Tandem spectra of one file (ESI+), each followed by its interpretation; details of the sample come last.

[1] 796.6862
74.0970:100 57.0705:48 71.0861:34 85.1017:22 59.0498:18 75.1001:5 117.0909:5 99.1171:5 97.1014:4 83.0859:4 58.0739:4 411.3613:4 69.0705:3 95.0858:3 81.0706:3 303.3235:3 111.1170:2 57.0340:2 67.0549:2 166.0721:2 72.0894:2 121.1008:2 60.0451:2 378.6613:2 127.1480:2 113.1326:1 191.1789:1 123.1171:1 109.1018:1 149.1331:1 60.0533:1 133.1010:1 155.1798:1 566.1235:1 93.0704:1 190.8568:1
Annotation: Small ions: 117.0909 C6H13O2+, 85.1017 C6H13+, 74.0970 C4H12N+, 71.0861 C5H11+, 59.0498 C3H7O+. No formula scored well. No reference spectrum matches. It comes off at 12.0 min.

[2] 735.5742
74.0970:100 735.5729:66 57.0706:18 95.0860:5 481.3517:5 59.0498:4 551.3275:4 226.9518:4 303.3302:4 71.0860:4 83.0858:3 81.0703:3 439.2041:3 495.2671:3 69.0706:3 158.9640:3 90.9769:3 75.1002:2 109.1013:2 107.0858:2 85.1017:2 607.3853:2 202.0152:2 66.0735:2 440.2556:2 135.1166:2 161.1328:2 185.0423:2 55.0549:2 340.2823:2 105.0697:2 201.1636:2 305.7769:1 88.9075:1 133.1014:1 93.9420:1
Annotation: Small ions: 95.0860 C7H11+, 74.0970 C4H12N+. No formula scored well. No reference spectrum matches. It comes off at 12.0 min.

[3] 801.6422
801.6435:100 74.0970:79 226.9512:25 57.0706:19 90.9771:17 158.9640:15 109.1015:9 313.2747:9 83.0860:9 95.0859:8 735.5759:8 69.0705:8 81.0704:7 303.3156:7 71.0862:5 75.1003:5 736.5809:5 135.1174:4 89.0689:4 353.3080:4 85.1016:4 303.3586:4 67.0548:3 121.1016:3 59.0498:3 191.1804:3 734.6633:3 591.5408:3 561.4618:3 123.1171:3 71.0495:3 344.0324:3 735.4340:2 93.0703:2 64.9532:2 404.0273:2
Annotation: Small ions: 109.1015 C8H13+, 95.0859 C7H11+, 83.0860 C6H11+, 81.0704 C6H9+, 74.0970 C4H12N+, 69.0705 C5H9+. No formula scored well. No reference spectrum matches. It comes off at 12.0 min.

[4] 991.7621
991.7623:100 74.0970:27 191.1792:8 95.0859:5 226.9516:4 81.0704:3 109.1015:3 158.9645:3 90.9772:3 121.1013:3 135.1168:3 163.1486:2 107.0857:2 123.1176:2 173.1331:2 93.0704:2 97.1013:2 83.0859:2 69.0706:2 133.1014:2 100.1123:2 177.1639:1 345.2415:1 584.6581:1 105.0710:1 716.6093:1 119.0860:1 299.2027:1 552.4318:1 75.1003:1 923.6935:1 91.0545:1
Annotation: Small ions: 173.1331 C13H17+, 163.1486 C12H19+, 135.1168 C10H15+, 133.1014 C10H13+, 123.1176 C9H15+, 121.1013 C9H13+, 109.1015 C8H13+, 107.0857 C8H11+, 100.1123 C6H14N+, 97.1013 C7H13+, 95.0859 C7H11+, 93.0704 C7H9+, 83.0859 C6H11+, 81.0704 C6H9+, 74.0970 C4H12N+. No formula scored well. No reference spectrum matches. It comes off at 12.0 min.

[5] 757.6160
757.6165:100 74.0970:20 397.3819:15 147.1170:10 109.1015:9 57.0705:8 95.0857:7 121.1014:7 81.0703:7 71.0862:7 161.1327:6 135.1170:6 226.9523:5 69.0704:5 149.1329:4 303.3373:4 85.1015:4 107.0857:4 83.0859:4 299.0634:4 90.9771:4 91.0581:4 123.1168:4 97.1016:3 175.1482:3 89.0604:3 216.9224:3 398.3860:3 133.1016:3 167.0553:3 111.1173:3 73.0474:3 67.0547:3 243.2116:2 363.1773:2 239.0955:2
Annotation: C42H86NaO9+; most likely C42H86O9 as [M+Na]+. No structure assigned. Another ion of the same compound would help confirm this. Confidence 0.77. It comes off at 12.0 min.
Peaks: 57.0705 = C4H9+ | 67.0547 = C5H7+ | 69.0704 = C5H9+ | 71.0862 = C5H11+ | 81.0703 = C6H9+ | 83.0859 = C6H11+ | 85.1015 = C6H13+ | 95.0857 = C7H11+ | 97.1016 = C7H13+ | 107.0857 = C8H11+ | 109.1015 = C8H13+ | 111.1173 = C8H15+ | 121.1014 = C9H13+ | 123.1168 = C9H15+ | 133.1016 = C10H13+ | 135.1170 = C10H15+ | 147.1170 = C11H15+ | 149.1329 = C11H17+ | 161.1327 = C12H17+ | 167.0553 = C5H11O6+ | 175.1482 = C13H19+ | 243.2116 = C18H27+ | 757.6165 = C42H86NaO9+ precursor

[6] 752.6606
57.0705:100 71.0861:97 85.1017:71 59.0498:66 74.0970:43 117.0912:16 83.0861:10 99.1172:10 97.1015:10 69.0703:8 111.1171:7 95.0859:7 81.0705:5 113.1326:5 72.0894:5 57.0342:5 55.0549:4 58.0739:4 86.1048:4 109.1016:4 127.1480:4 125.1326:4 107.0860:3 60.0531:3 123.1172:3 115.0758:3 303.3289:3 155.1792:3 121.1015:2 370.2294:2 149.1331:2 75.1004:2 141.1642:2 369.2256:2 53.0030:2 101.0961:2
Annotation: Best ion formula, uncertain: C42H90NO9+. Likely class: Organooxygen compounds. Confidence 0.83. It comes off at 12.1 min.
Peaks: 55.0549 = C4H7+ | 57.0342 = C3H5O+ | 57.0705 = C4H9+ | 59.0498 = C3H7O+ | 69.0703 = C5H9+ | 71.0861 = C5H11+ | 81.0705 = C6H9+ | 83.0861 = C6H11+ | 85.1017 = C6H13+ | 95.0859 = C7H11+ | 97.1015 = C7H13+ | 99.1172 = C7H15+ | 109.1016 = C8H13+ | 111.1171 = C8H15+ | 113.1326 = C8H17+ | 117.0912 = C6H13O2+ | 125.1326 = C9H17+ | 127.1480 = C9H19+

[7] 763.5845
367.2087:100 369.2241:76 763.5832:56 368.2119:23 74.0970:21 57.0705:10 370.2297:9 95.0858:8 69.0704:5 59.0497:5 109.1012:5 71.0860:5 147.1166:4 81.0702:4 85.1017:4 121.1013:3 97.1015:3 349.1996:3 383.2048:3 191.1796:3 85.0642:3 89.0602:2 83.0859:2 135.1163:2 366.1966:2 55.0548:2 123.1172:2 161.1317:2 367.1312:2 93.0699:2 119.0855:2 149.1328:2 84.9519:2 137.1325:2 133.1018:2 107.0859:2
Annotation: C47H80NaO6+; most likely C47H80O6 as [M+Na]+. No structure assigned. It comes off at 12.1 min.

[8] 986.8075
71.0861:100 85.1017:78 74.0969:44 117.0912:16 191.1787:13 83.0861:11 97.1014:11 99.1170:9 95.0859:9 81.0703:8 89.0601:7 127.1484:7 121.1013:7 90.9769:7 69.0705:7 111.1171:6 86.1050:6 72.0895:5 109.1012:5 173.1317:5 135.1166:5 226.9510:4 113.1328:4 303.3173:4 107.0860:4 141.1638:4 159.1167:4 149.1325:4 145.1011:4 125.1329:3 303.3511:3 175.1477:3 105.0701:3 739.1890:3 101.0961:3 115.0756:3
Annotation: Small ions: 127.1484 C9H19+, 121.1013 C9H13+, 117.0912 C6H13O2+, 111.1171 C8H15+, 109.1012 C8H13+, 99.1170 C7H15+, 97.1014 C7H13+, 95.0859 C7H11+, 89.0601 C4H9O2+, 85.1017 C6H13+, 83.0861 C6H11+, 81.0703 C6H9+, 74.0969 C4H12N+, 71.0861 C5H11+, 69.0705 C5H9+. No formula scored well. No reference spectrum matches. It comes off at 12.1 min.

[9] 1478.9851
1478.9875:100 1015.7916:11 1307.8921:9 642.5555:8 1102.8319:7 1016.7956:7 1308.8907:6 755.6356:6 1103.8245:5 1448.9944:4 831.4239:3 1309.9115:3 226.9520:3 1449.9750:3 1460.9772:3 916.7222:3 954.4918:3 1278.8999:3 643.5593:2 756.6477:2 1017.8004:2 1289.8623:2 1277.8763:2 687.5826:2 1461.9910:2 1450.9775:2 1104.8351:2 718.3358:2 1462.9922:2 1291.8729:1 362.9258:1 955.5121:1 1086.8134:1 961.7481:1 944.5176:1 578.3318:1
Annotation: Losses from the precursor: H2O to 1460.9772. No formula scored well. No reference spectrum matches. It comes off at 12.1 min.

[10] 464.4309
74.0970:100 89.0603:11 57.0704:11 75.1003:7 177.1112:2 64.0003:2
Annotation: Small ions: 89.0603 C4H9O2+, 74.0970 C4H12N+, 57.0704 C4H9+. No formula scored well. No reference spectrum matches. It comes off at 12.1 min.

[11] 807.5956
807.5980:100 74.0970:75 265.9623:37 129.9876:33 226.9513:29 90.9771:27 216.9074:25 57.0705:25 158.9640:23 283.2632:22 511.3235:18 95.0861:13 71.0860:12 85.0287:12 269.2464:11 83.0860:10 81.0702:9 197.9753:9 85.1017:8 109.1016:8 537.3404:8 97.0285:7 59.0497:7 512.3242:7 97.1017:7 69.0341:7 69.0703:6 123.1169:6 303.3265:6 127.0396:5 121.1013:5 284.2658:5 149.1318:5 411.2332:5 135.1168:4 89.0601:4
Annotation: Small ions: 135.1168 C10H15+, 127.0396 C6H7O3+, 123.1169 C9H15+, 121.1013 C9H13+, 109.1016 C8H13+, 97.1017 C7H13+, 97.0285 C5H5O2+, 95.0861 C7H11+, 89.0601 C4H9O2+, 85.1017 C6H13+, 85.0287 C4H5O2+, 83.0860 C6H11+, 81.0702 C6H9+, 74.0970 C4H12N+, 71.0860 C5H11+, 69.0703 C5H9+, 69.0341 C4H5O+, 59.0497 C3H7O+. No formula scored well. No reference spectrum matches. It comes off at 12.2 min.

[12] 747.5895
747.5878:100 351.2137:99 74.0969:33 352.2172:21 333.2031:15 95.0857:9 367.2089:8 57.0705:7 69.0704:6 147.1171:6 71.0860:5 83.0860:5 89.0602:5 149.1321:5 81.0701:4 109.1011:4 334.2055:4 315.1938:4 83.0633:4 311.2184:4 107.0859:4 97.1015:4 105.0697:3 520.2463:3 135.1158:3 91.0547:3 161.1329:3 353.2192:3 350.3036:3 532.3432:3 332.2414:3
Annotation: Best ion formula, uncertain: C44H84KO6+. Another ion of the same compound would help confirm this. It comes off at 12.5 min.

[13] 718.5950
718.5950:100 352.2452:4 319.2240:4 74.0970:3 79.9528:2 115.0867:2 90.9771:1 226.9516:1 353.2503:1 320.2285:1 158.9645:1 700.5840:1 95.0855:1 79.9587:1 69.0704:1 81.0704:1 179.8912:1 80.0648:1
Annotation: Best ion formula, uncertain: C42H81NNaO6+. Another ion of the same compound would help confirm this. It comes off at 12.5 min.

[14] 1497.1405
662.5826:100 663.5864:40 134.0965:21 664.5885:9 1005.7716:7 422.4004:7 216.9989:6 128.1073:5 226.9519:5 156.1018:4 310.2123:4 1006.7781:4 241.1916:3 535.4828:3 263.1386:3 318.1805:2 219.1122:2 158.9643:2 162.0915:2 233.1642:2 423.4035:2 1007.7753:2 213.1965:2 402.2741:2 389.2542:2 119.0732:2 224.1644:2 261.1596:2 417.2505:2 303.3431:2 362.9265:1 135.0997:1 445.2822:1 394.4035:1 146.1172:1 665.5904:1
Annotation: Small ions: 134.0965 C9H12N+, 128.1073 C7H14NO+. No formula scored well. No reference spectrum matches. It comes off at 12.5 min.

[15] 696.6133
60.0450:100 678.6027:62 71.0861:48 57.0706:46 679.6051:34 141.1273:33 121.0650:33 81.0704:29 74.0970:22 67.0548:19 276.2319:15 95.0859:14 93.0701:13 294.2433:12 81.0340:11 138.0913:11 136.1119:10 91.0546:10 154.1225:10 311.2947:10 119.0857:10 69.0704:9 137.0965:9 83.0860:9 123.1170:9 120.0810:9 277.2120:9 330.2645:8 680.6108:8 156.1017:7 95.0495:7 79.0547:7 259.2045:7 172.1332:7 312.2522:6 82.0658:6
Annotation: Best ion formula, uncertain: C42H82NO6+. Confidence 0.79. It comes off at 12.6 min.
Peaks: 57.0706 = C4H9+ | 60.0450 = C2H6NO+ | 67.0548 = C5H7+ | 69.0704 = C5H9+ | 71.0861 = C5H11+ | 74.0970 = C4H12N+ | 79.0547 = C6H7+ | 81.0340 = C5H5O+ | 81.0704 = C6H9+ | 82.0658 = C5H8N+ | 83.0860 = C6H11+ | 91.0546 = C7H7+ | 93.0701 = C7H9+ | 95.0495 = C6H7O+ | 95.0859 = C7H11+ | 119.0857 = C9H11+ | 120.0810 = C8H10N+ | 121.0650 = C8H9O+ | 123.1170 = C9H15+ | 136.1119 = C9H14N+ | 137.0965 = C9H13O+ | 138.0913 = C8H12NO+ | 141.1273 = C9H17O+ | 154.1225 = C9H16NO+ | 156.1017 = C8H14NO2+ | 172.1332 = C9H18NO2+ | 294.2433 = C18H32NO2+ | 311.2947 = C20H39O2+ | 330.2645 = C18H36NO4+

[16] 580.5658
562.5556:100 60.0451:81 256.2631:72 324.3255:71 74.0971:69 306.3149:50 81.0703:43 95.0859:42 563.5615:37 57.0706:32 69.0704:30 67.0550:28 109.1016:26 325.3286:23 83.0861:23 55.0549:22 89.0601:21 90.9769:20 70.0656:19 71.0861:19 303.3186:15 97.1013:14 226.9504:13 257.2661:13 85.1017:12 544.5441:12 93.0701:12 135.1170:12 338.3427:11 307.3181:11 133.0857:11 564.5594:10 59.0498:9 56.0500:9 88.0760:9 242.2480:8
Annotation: A weak lead: Cer 37:1;O2, C37H73NO3, [M+H]+. Confidence 0.57. It comes off at 12.8 min.
Peaks: 55.0549 = C4H7+ | 56.0500 = C3H6N+ | 57.0706 = C4H9+ | 59.0498 = C3H7O+ | 60.0451 = C2H6NO+ | 67.0550 = C5H7+ | 69.0704 = C5H9+ | 70.0656 = C4H8N+ | 71.0861 = C5H11+ | 74.0971 = C4H12N+ | 81.0703 = C6H9+ | 83.0861 = C6H11+ | 85.1017 = C6H13+ | 88.0760 = C4H10NO+ | 93.0701 = C7H9+ | 95.0859 = C7H11+ | 97.1013 = C7H13+ | 109.1016 = C8H13+ | 135.1170 = C10H15+ | 242.2480 = C15H32NO+ | 338.3427 = C22H44NO+ | 562.5556 = C37H72NO2+ loss of H2O

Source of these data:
Instrument: Q Exactive HF
Run type: blank
Study: Tuebingen Forest Soil Meta-Metabolome
Repository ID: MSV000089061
